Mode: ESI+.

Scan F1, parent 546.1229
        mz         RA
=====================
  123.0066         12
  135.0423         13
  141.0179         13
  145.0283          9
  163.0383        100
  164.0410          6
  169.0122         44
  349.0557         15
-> [M+NH4]+ of C25H20O13, probably O=C(C=Cc1ccc(O)c(O)c1)OC1C=C(C(=O)O)OC(C(=O)O)C1OC(=O)C=Cc1ccc(O)c(O)c1. Likely class: Carboxylic acids and derivatives. It comes off at 2.3 min.
Assigned peaks: 349.0557 C16H13O9+; 169.0122 C7H5O5+; 163.0383 C9H7O3+ caffeoyl acylium; 145.0283 C9H5O2+; 141.0179 C6H5O4+; 135.0423 C8H7O2+ from *C=Cc1ccc(O)c(O)c1
Candidates for C25H20O13 [M+NH4]+, with the chance of each: O=C(C=Cc1ccc(O)c(O)c1)OC1C=C(C(=O)O)OC(C(=O)O)C1OC(=O)C=Cc1ccc(O)c(O)c1 0.89; not listed 0.11

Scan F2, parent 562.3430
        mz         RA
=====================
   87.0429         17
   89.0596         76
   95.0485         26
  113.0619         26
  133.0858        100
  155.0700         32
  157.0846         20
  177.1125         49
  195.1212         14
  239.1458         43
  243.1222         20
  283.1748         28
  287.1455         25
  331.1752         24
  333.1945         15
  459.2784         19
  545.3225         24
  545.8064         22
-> Best ion formula, uncertain: C24H52NO13+. This spectrum alone may not be enough to confirm it. It comes off at 2.3 min.
Assigned peaks: 545.3225 C24H49O13+ (loss of NH3); 459.2784 C20H43O11+; 283.1748 C12H27O7+; 243.1222 C12H19O5+; 239.1458 C17H19O+; 195.1212 C8H19O5+; 177.1125 C8H17O4+; 157.0846 C8H13O3+; 155.0700 C8H11O3+; 133.0858 C6H13O3+; 95.0485 C6H7O+; 89.0596 C4H9O2+; 87.0429 C4H7O2+

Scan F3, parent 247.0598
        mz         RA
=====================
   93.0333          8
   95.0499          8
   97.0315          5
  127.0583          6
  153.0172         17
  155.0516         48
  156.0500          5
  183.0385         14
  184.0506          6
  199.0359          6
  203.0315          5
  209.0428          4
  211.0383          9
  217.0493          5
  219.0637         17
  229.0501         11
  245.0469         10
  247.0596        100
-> The ion is C13H11O5+. It comes off at 2.4 min.

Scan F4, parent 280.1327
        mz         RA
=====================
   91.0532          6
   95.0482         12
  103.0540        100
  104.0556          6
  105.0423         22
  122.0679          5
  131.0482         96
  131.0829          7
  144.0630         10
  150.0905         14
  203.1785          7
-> Best ion formula, uncertain: C18H18NO2+. It comes off at 2.8 min.
Assigned peaks: 150.0905 C9H12NO+; 131.0482 C9H7O+; 103.0540 C8H7+; 95.0482 C6H7O+; 91.0532 C7H7+
Candidates for C18H19NO3 [M+H-H2O]+, with the chance of each: Aegeline, COc1ccc(C(O)CNC(=O)C=Cc2ccccc2)cc1 0.30; not listed 0.70

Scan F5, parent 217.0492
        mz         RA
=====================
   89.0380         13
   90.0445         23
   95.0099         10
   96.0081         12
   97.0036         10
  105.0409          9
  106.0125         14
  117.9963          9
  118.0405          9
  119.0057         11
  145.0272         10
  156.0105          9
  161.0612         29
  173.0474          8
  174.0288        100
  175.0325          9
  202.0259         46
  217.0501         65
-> The ion is C12H9O4+. Much of the strong signal is not assigned to this ion. It comes off at 2.8 min.

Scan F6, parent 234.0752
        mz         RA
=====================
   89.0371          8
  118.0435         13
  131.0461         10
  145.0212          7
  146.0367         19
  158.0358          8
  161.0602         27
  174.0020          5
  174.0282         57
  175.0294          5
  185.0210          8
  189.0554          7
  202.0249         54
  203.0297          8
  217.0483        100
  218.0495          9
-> Tentatively methoxsalen, COc1c2occc2cc2ccc(=O)oc12 or a related isomer (C12H8O4, [M+NH4]+). Likely class: Coumarins and derivatives. It comes off at 2.8 min.
Assigned peaks: 217.0483 C12H9O4+ (loss of NH3); 189.0554 C11H9O3+ (loss of CH3NO); 161.0602 C10H9O2+ (loss of C2H3NO2); 89.0371 C7H5+
Candidates for C12H8O4 [M+NH4]+, with the chance of each: methoxsalen, COc1c2occc2cc2ccc(=O)oc12 0.29; 2-methoxyfuro[3,2-g]chromen-7-one, COc1cc2cc3ccc(=O)oc3cc2o1 0.03; sphondin, COc1cc2ccc(=O)oc2c2ccoc12 0.03; not listed 0.65

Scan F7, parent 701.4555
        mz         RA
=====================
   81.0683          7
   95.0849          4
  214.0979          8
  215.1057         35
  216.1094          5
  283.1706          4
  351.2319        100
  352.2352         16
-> Best ion formula, uncertain: C48H61O4+. This ion alone may not settle the call. It comes off at 4.3 min.
Assigned peaks: 351.2319 C24H31O2+; 283.1706 C19H23O2+; 215.1057 C14H15O2+; 95.0849 C7H11+; 81.0683 C6H9+

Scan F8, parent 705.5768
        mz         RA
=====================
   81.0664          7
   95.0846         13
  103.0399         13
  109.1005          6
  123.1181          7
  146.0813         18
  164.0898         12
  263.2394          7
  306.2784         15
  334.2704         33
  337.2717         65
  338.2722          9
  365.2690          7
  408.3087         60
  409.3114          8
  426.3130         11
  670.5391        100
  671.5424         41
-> Best ion formula, uncertain: C42H77N2O6+. This ion alone may not settle the call. It comes off at 6.0 min.
Assigned peaks: 670.5391 C42H72NO5+ (loss of H2O + NH3); 408.3087 C24H42NO4+; 306.2784 C20H36NO+; 263.2394 C18H31O+; 164.0898 C6H14NO4+; 146.0813 C6H12NO3+; 123.1181 C9H15+; 109.1005 C8H13+; 103.0399 C4H7O3+; 95.0846 C7H11+

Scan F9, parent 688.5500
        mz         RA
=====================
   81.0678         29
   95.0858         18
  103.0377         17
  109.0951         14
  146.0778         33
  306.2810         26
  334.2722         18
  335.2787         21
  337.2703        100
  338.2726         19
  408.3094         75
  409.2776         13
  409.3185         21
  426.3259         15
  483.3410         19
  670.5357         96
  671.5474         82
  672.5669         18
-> Best ion formula, uncertain: C42H74NO6+. It comes off at 6.0 min.
Assigned peaks: 670.5357 C42H72NO5+ (loss of H2O); 426.3259 C24H44NO5+; 408.3094 C24H42NO4+; 337.2703 C21H37O3+; 335.2787 C18H39O5+; 334.2722 C21H36NO2+; 306.2810 C20H36NO+; 103.0377 C4H7O3+; 95.0858 C7H11+

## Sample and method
Instrument: Maxis II HD Bruker q-TOF
Preparation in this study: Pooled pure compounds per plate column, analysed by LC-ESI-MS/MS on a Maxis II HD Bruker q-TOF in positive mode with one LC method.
Run type: standard
Project: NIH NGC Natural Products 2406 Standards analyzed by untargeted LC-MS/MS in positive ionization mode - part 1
